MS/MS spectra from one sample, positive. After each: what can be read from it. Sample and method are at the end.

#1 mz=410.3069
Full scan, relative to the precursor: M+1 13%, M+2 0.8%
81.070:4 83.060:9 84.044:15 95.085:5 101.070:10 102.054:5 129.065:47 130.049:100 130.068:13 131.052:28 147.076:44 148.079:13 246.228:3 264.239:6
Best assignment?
Best ion formula, uncertain: C23H41N2O4+. What was isolated is the M+1 isotope of that ion. RT = 2.6 min CE 27.

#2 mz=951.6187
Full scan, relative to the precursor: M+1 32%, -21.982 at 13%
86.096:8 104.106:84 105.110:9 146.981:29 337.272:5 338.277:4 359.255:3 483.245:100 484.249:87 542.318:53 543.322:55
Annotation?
Low-mass fragments fit 104.106 C5H14NO+, 86.096 C5H12N+. RT = 2.6 min CE 27.

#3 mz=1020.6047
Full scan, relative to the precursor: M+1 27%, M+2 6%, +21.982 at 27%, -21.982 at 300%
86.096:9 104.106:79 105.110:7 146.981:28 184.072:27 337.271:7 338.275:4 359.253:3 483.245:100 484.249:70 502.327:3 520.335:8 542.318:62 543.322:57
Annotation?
Low-mass fragments fit 104.106 C5H14NO+, 86.096 C5H12N+. RT = 2.6 min CE 27.

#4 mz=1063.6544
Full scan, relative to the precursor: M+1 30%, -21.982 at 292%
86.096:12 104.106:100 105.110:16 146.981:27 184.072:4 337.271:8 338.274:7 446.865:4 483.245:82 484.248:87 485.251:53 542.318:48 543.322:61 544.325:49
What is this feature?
Low-mass fragments fit 104.106 C5H14NO+, 86.096 C5H12N+. RT = 2.6 min CE 27.

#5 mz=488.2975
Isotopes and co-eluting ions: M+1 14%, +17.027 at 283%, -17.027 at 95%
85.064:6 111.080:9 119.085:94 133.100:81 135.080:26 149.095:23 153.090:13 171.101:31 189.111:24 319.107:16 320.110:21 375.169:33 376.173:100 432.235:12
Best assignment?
Ion C29H44O4P+, likely [M+H]+ of C29H43O4P; structure open. What was isolated is the M+1 isotope of that ion. RT = 2.7 min CE 27.

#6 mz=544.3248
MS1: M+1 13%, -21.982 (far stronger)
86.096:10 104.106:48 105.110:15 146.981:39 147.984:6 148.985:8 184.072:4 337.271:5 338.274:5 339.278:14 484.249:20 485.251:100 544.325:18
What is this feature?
Mass differences fit C3H9N to 485.251. Low-mass fragments fit 104.106 C5H14NO+, 86.096 C5H12N+. RT = 2.7 min CE 27.

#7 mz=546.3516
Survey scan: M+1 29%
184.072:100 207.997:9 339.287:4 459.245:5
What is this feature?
Ion C28H53NO7P+, likely [M+H]+ of C28H52NO7P; structure open. RT = 2.7 min CE 27.
Peak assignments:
m/z 459.245 C23H40O7P+
m/z 339.287 C21H39O3+
m/z 184.072 C5H15NO4P+

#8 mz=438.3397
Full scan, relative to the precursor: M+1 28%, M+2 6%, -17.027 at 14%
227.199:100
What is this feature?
[M+NH4]+ of C22H44O7; probably CCCCCCCCCCCC(=O)OCCOCCOCCOCCOCCO or a near isomer. RT = 2.7 min CE 27.
Candidates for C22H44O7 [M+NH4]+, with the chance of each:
CCCCCCCCCCCC(=O)OCCOCCOCCOCCOCCO 79%
other 21%
Peak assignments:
m/z 227.199 C14H27O2+

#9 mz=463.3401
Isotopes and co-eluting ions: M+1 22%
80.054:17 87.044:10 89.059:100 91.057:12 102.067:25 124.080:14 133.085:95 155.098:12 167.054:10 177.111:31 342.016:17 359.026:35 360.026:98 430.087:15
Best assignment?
Low-mass fragments fit 89.059 C4H9O2+, 87.044 C4H7O2+. RT = 2.7 min CE 27.

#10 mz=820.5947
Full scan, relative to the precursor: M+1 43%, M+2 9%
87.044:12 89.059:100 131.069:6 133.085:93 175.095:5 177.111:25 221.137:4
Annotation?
Low-mass fragments fit 89.059 C4H9O2+, 87.044 C4H7O2+. RT = 2.8 min CE 27.

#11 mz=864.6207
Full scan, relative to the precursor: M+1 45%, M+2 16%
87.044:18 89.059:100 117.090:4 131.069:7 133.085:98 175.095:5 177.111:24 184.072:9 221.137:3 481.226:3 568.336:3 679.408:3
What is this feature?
Tentatively CCCCCCCCCCCCOCCOCCOCCOCCOCCOCCOCCOCCOCCOCCOCCOCCOCCOCCOCCO or a related isomer (C42H86O16, [M+NH4]+). RT = 2.8 min CE 27.
Candidates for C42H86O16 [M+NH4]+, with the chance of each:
CCCCCCCCCCCCOCCOCCOCCOCCOCCOCCOCCOCCOCCOCCOCCOCCOCCOCCOCCO 52%
other 48%
Peak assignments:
m/z 177.111 C8H17O4+
m/z 175.095 C8H15O4+
m/z 133.085 C6H13O3+
m/z 131.069 C6H11O3+
m/z 117.090 C6H13O2+
m/z 89.059 C4H9O2+
m/z 87.044 C4H7O2+

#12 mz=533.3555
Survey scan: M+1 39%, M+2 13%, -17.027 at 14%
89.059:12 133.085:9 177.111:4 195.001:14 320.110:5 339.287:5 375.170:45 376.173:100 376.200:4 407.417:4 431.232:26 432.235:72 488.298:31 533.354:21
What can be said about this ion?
Mass differences fit C2H7N to 488.298. Low-mass fragments fit 89.059 C4H9O2+. RT = 2.8 min CE 27.

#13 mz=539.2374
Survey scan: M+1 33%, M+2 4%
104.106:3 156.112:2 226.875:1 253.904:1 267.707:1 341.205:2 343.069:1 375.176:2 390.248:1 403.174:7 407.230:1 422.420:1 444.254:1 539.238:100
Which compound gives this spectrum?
Best ion formula, uncertain: C29H40KO7+. This ion alone may not settle the call. RT = 2.9 min CE 27.

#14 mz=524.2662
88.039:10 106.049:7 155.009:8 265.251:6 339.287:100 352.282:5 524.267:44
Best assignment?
Low-mass fragments fit 106.049 C3H8NO3+, 88.039 C3H6NO2+. The spectrum may be mixed. RT = 2.9 min CE 27.

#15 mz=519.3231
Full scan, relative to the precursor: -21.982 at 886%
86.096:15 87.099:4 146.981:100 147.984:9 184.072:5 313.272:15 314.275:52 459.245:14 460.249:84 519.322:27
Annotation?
A weak lead: LPC 16:0, C24H50NO7P, [M+Na]+. What was isolated is the M+1 isotope of that ion. RT = 2.9 min CE 27.

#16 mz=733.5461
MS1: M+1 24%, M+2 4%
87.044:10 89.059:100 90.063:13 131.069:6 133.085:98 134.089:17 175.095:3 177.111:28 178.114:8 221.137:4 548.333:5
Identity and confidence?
Ion C36H78NO13+, likely [M+NH4]+ of C36H74O13; structure open. What was isolated is the M+1 isotope of that ion. RT = 2.9 min CE 27.

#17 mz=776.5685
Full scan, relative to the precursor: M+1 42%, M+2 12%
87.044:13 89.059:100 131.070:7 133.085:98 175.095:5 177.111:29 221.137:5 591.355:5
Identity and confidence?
Best ion formula, uncertain: C38H82NO14+. RT = 3.0 min CE 27.
Candidates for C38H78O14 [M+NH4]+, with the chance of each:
CCCCCCCCCCCCOCCOCCOCCOCCOCCOCCOCCOCCOCCOCCOCCOCCOCCO 42%
other 58%
Peak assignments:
m/z 591.355 C26H55O14+
m/z 221.137 C10H21O5+
m/z 177.111 C8H17O4+
m/z 175.095 C8H15O4+
m/z 133.085 C6H13O3+
m/z 131.070 C6H11O3+
m/z 89.059 C4H9O2+
m/z 87.044 C4H7O2+

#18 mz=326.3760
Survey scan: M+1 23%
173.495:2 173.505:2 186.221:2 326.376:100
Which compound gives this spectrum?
Composition C22H48N+; not identified further. A better scan would help confirm this. RT = 3.0 min CE 27.

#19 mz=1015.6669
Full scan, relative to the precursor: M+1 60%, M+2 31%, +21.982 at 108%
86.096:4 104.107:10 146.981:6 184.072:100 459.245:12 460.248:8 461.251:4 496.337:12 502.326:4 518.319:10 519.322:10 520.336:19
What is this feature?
Best ion formula, uncertain: C48H100N2NaO14P2+. What was isolated is the M+2 isotope of that ion. RT = 3.0 min CE 27.

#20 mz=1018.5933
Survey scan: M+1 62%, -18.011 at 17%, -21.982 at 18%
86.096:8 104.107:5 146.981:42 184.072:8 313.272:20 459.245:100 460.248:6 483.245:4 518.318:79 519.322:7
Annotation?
Ion C58H84NO14+, likely [2M+NH4]+ of C29H40O7; structure open. This ion alone may not settle the call. RT = 3.0 min CE 27.
Peak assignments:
m/z 518.318 C22H48NO12+
m/z 313.272 C19H37O3+
m/z 104.107 C5H14NO+
m/z 86.096 C5H12N+

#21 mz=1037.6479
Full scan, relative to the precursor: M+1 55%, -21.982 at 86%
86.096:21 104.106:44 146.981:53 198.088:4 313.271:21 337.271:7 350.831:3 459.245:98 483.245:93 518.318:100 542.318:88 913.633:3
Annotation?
Low-mass fragments fit 104.106 C5H14NO+, 86.096 C5H12N+. RT = 3.0 min CE 27.

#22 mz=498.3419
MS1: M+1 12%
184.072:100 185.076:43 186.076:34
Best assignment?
Best ion formula, uncertain: C24H51NO7P+. What was isolated is the M+2 isotope of that ion. RT = 3.0 min CE 27.

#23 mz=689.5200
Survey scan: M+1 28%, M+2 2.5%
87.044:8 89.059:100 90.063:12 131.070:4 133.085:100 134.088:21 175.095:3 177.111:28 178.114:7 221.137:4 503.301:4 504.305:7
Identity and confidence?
Ion C34H74NO12+, likely [M+NH4]+ of C34H70O12; structure open. Likely class: Organooxygen compounds. What was isolated is the M+1 isotope of that ion. RT = 3.0 min CE 27.

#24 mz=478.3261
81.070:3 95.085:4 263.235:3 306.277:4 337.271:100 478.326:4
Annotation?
Best ion formula, uncertain: C24H49NO6P+. The spectrum may be mixed. RT = 3.0 min CE 27.
Peak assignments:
m/z 478.326 C24H49NO6P+ precursor
m/z 337.271 C21H37O3+
m/z 306.277 C20H36NO+
m/z 95.085 C7H11+

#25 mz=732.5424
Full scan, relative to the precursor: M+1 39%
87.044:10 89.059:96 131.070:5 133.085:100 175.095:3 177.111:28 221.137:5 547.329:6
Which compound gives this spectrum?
Tentatively CCCCCCCCCCCCOCCOCCOCCOCCOCCOCCOCCOCCOCCOCCOCCOCCO or a related isomer (C36H74O13, [M+NH4]+). RT = 3.0 min CE 27.
Candidates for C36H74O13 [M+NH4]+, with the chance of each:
CCCCCCCCCCCCOCCOCCOCCOCCOCCOCCOCCOCCOCCOCCOCCOCCO 52%
other 48%
Peak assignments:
m/z 547.329 C24H51O13+
m/z 221.137 C10H21O5+
m/z 177.111 C8H17O4+
m/z 133.085 C6H13O3+
m/z 131.070 C6H11O3+
m/z 89.059 C4H9O2+
m/z 87.044 C4H7O2+

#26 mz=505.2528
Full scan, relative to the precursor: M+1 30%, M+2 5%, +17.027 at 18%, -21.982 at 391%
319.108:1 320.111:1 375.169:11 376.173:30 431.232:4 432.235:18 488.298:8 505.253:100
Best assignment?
Formula candidates: C24H38N2NaO8+, score 0.11. RT = 3.1 min CE 27.

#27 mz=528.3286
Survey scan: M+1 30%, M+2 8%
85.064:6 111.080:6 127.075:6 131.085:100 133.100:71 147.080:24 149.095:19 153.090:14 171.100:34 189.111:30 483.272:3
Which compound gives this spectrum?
Low-mass fragments fit 133.100 C10H13+, 131.085 C10H11+. Formula candidates: C24H51NO9P+, score 0.21; C26H46N3O8+, score 0.13. RT = 3.1 min CE 27.

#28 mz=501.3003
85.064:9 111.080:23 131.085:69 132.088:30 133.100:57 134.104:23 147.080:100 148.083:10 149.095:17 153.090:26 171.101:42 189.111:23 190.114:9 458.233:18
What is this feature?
Best ion formula, uncertain: C24H47NaO7P+. This ion alone may not settle the call. The spectrum may be mixed. RT = 3.1 min CE 27.
Peak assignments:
m/z 189.111 C9H17O4+
m/z 171.101 C9H15O3+
m/z 153.090 C9H13O2+
m/z 149.095 C10H13O+
m/z 147.080 C10H11O+
m/z 133.100 C10H13+
m/z 131.085 C10H11+
m/z 111.080 C7H11O+
m/z 85.064 C5H9O+

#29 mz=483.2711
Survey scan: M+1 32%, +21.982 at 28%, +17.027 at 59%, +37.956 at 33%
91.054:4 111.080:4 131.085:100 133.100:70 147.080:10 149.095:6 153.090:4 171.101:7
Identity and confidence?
Low-mass fragments fit 133.100 C10H13+, 131.085 C10H11+. Formula candidates: C22H44O9P+, score 0.39; C29H39O6+, score 0.17; C24H39N2O8+, score 0.15. RT = 3.1 min CE 27.

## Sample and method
Source: Helicoverpa armigera
Mass spectrometer: Thermo Fusion Tribrid Orbitrap
Medium: artificial diet
Material: whole larvae
Method: positive mode
Treatment: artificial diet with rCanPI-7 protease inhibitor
Time: mid response (12-24 h)
Sample: sample source: Mid
Study: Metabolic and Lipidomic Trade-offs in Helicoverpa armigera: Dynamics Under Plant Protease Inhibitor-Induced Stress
